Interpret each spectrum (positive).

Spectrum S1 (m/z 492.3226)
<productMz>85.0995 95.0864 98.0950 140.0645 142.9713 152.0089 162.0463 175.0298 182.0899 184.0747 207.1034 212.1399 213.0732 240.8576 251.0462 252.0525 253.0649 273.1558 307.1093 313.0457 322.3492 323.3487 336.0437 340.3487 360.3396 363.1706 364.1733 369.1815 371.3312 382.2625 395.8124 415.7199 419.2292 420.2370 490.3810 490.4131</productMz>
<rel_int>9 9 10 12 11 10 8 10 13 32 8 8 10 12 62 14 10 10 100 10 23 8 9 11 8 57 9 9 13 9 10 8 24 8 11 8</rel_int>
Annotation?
Ion formula probably C28H47NO4P+. Another ion of the same compound would help confirm this. Estimated probability 0.69. Observed at 8.3 min.
Assigned peaks: 371.3312 = C26H43O+; 363.1706 = C20H28O4P+; 307.1093 = C16H20O4P+; 212.1399 = C8H23NO3P+; 152.0089 = C3H7NO4P+; 95.0864 = C7H11+; 85.0995 = C6H13+

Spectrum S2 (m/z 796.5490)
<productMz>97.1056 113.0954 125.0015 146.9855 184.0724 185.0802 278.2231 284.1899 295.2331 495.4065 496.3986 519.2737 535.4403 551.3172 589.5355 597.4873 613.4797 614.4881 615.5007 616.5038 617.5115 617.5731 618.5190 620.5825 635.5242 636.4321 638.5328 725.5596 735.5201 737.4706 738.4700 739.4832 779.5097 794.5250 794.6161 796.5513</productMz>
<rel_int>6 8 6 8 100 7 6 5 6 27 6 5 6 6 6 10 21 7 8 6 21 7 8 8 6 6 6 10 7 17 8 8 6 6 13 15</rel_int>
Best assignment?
Ion C44H79NO9P+, likely [M+H]+ of C44H78NO9P; structure open. Estimated probability 0.75. Observed at 8.6 min.
Assigned peaks: 796.5513 = C44H79NO9P+ (precursor); 739.4832 = C41H72O9P+ loss of C3H7N; 738.4700 = C40H69NO9P+ loss of C4H10; 737.4706 = C41H70O9P+ loss of C3H9N; 638.5328 = C38H72NO6+; 636.4321 = C36H63NO6P+; 617.5115 = C39H69O5+; 519.2737 = C25H44O9P+; 496.3986 = C29H54NO5+; 185.0802 = C9H13O4+; 113.0954 = C7H13O+

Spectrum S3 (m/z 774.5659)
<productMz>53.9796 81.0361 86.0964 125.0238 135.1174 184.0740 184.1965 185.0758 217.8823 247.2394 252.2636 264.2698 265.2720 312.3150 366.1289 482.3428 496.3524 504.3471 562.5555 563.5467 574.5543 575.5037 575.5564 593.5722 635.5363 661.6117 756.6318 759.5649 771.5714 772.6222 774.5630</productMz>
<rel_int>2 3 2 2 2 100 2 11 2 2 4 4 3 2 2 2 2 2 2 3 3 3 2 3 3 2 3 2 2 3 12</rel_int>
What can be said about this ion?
Probably PC 34:2;O, C42H80NO9P, as [M+H]+. Estimated probability 0.75. Observed at 8.4 min.

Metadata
Study organism: Homo sapiens
Instrument: maXis
Study design: Cultured microbial communities from cystic fibrosis sputum were grown in tubes and sectioned along an oxygen gradient. Tubes were treated with antibiotics (tobramycin) or left untreated, and sections were profiled by LC-MS.
Preparation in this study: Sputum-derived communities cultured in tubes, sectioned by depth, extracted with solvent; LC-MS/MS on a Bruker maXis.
Run details: treatment: tobramycin; material: sputum culture section
Data set: 3D WinCF Tubes
Accession: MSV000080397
